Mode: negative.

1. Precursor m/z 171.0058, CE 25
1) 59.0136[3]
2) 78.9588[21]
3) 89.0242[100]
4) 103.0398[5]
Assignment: Ion C3H8O6P-, likely [M-H]- of C3H9O6P; structure open. Eluted at 7.3 min.
Structure candidates for C3H9O6P [M-H]-, most likely first: Glycerol 3-phosphate, O=P(O)(O)OCC(O)CO (0.18); 1,1-dihydroxypropan-2-yl dihydrogen phosphate, CC(OP(=O)(O)O)C(O)O (0.11); Glycerol 2-phosphate, O=P(O)(O)OC(CO)CO (0.08); 1,2-dihydroxypropyl dihydrogen phosphate, CC(O)C(O)OP(=O)(O)O (0.05); 2-hydroperoxypropyl dihydrogen phosphate, CC(COP(=O)(O)O)OO (0.04); other (0.54)
Annotated peaks: 78.9588 O3P- (C3H8O3 lost); 89.0242 C3H5O3- (H3O3P lost)

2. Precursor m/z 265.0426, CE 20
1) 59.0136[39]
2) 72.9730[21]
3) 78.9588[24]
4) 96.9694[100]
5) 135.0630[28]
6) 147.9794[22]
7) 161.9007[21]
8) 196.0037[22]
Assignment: Likely inorganic or metal-containing ion. Eluted at 7.3 min.

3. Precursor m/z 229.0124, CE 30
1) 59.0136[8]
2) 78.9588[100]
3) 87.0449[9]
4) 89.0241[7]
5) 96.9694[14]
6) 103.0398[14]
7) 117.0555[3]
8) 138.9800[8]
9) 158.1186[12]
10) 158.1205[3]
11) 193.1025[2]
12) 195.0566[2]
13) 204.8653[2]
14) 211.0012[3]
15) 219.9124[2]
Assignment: Tentatively Ribose-5-phosphate, O=CC(O)C(O)C(O)COP(=O)(O)O (C5H11O8P, [M-H]-). Eluted at 7.3 min.
Structure candidates for C5H11O8P [M-H]-, most likely first: Ribose-5-phosphate, O=CC(O)C(O)C(O)COP(=O)(O)O (0.53); Ribose 5-phosphate, O=P(O)(O)OCC1OC(O)C(O)C1O (0.08); ribose 1-phosphate, O=P(O)(O)OC1OC(CO)C(O)C1O (0.06); other (0.33)
Annotated peaks: 59.0136 C2H3O2-; 78.9588 O3P-; 87.0449 C4H7O2-; 89.0241 C3H5O3-; 96.9694 H2O4P-; 103.0398 C4H7O3-; 138.9800 C2H4O5P- (C3H6O3 lost)

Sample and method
Organism: Mus musculus
Mass spectrometer: Thermo Scientific Orbitrap Fusion
Study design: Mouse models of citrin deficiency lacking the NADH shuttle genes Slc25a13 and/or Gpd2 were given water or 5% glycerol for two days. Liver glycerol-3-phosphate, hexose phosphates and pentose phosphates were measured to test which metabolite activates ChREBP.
Treatment: water (control)
Genotype: Slc25a13 knockout
Material: liver
Method: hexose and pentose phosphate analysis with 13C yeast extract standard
Time: 2 days
Data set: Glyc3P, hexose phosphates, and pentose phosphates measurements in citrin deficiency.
